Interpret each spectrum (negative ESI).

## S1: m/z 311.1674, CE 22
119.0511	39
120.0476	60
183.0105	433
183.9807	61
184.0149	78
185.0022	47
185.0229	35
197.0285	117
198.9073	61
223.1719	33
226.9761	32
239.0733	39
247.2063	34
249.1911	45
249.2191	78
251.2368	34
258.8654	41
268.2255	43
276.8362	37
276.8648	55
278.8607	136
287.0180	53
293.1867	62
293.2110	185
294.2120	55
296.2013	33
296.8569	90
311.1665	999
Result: Best ion formula, uncertain: C17H27O3S-. This scan alone may not settle the call. RT = 805 s

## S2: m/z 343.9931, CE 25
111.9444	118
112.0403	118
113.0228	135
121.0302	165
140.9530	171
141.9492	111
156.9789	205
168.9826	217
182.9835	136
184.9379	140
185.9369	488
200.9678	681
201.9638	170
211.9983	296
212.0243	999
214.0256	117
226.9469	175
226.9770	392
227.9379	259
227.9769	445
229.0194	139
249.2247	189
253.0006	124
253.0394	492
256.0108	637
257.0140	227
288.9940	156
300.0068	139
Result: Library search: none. Candidate ion formulas, none certain: C7H11N3O9PS-, score 0.23. RT = 808 s

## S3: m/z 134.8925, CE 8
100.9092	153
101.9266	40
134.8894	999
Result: Reads as inorganic or metal-containing ion. This scan alone may not settle the call. Estimated probability 0.78. RT = 812 s

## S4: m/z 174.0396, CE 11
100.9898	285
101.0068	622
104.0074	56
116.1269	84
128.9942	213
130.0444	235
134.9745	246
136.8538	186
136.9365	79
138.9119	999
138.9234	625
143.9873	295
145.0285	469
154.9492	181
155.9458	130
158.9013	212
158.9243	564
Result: Best ion formula, uncertain: C6H8NO5-. This scan alone may not settle the call. Much of the strong signal is not assigned to this ion. RT = 815 s

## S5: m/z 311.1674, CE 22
119.0501	62	C8H7O-
127.0403	89
139.0768	43
155.9890	35
170.0032	48
176.9361	40
182.9781	35
183.0109	658	C8H7O3S-
183.9937	44
184.0158	101
185.0086	42
196.9882	47
197.0203	36
198.0358	37
198.9044	34
234.9870	56
249.2220	173
250.1949	43
276.8595	46
278.8578	127
293.2052	76
294.2177	55
294.8125	35
294.8839	55
295.2250	41
296.8654	46
299.9928	36
311.1671	999	C17H27O3S- (precursor)
Result: Ion C17H27O3S-, likely [M-H]- of C17H28O3S; structure open. Likely class: Benzene and substituted derivatives. Estimated probability 0.84. RT = 816 s.
Ranked candidates for C17H28O3S [M-H]-: 4-undecylbenzenesulfonic acid, CCCCCCCCCCCc1ccc(S(=O)(=O)O)cc1, p=38%; 4-undecan-3-ylbenzenesulfonic acid, CCCCCCCCC(CC)c1ccc(S(=O)(=O)O)cc1, p=5%; something else, p=57%

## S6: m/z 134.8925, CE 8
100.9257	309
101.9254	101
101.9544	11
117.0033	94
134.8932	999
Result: Reads as inorganic or metal-containing ion. Estimated probability 0.80. RT = 824 s

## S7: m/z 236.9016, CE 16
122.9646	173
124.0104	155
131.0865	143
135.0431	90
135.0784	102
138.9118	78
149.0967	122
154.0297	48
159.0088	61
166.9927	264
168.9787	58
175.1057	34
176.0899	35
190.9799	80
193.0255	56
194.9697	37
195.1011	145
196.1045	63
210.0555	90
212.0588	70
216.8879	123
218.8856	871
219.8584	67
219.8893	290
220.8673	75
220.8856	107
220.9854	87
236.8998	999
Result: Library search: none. Formula: undetermined. RT = 827 s

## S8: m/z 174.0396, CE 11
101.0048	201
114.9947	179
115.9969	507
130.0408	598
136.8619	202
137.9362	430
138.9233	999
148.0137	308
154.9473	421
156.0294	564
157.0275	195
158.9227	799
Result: Best ion formula, uncertain: C6H8NO5-. Much of the strong signal is not assigned to this ion. RT = 827 s

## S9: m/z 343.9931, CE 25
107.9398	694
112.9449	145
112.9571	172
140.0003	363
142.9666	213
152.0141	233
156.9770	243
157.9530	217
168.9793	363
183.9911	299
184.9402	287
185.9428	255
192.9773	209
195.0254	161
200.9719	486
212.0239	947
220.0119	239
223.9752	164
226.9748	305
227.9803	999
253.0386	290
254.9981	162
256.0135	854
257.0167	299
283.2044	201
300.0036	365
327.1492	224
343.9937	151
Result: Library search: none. Formula: undetermined. Mass differences fit CO2 to 300.0036. RT = 831 s

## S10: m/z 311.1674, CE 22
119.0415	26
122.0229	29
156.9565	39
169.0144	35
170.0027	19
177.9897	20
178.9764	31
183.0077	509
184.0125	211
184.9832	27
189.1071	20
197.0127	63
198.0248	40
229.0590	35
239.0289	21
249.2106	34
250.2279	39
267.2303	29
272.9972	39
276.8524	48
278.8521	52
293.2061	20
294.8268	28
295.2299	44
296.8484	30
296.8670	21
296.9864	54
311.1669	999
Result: Best ion formula, uncertain: C17H27O3S-. This scan alone may not settle the call. RT = 838 s

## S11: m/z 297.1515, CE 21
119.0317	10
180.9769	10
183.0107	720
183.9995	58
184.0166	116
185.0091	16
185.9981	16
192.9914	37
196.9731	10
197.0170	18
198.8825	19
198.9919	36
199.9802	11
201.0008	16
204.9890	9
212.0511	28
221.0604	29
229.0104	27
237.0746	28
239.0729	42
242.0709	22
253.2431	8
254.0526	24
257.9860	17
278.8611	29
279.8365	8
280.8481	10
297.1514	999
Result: Reads as metal adduct ion. Estimated probability 0.58. RT = 849 s

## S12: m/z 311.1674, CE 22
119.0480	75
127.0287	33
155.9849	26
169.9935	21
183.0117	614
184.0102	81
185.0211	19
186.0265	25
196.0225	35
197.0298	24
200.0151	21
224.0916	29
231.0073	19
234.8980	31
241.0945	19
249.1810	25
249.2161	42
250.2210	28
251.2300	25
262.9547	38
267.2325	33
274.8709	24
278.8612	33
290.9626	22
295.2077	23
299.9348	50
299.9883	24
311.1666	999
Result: Ion C17H27O3S-, likely [M-H]- of C17H28O3S; structure open. RT = 850 s

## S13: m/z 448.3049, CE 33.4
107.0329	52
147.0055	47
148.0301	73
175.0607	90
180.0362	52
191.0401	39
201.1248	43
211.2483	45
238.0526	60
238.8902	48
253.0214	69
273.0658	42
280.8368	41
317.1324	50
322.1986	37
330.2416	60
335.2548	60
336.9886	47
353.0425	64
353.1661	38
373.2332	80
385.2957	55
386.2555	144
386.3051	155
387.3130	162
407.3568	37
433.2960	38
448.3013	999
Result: Best ion formula, uncertain: C26H42NO5-. This scan alone may not settle the call. RT = 856 s

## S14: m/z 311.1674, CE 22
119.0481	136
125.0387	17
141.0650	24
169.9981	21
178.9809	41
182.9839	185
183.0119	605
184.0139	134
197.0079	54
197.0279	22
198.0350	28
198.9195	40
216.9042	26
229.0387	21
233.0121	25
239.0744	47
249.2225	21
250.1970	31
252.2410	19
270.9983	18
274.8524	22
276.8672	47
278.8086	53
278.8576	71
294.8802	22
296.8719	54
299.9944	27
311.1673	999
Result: Ion formula C17H27O3S-; adduct and structure open. This scan alone may not settle the call. RT = 861 s

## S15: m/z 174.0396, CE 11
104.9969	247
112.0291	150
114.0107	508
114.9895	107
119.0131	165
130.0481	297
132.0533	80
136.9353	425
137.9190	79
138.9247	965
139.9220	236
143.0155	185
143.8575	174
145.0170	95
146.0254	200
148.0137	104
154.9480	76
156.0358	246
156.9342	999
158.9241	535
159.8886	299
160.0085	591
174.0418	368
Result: Best ion formula, uncertain: C6H8NO5-. Much of the strong signal is not assigned to this ion. RT = 863 s

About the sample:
Organism or sample type: Homo sapiens
MS platform: Agilent 6550 QTOF
Study design: Case-control metabolomics of follicular fluid from women undergoing IVF, comparing women with unexplained infertility to controls whose male partners had abnormal semen parameters. Samples were analysed by HILIC and reversed-phase LC-MS/MS in positive and negative modes.
Method: HILIC negative mode
Material: follicular fluid
Run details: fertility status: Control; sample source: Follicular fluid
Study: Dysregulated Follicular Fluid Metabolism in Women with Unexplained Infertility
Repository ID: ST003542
